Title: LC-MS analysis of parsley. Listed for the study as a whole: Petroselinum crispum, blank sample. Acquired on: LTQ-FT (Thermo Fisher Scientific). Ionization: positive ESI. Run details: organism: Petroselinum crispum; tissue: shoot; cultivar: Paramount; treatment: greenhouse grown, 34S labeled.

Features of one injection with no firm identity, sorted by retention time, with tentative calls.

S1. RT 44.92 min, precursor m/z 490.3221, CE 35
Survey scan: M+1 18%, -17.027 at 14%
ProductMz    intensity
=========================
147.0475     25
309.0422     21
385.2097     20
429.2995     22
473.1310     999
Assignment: Best ion formula, uncertain: C21H48NO11+. This ion alone may not settle the call. Much of the strong signal is not assigned to this ion.

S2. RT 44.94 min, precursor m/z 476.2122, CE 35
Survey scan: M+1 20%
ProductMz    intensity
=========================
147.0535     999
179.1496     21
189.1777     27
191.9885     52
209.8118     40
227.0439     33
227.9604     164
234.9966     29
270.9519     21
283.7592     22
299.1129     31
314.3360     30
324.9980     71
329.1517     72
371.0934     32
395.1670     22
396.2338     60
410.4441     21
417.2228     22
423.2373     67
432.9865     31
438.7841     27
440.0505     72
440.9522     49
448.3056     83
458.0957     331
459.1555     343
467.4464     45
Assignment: Best ion formula, uncertain: C21H34NO11+. This scan alone may not settle the call.

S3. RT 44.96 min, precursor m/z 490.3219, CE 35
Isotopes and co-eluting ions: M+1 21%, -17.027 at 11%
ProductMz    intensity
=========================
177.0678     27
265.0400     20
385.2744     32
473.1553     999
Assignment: Best ion formula, uncertain: C21H48NO11+. This ion alone may not settle the call. Much of the strong signal is not assigned to this ion.
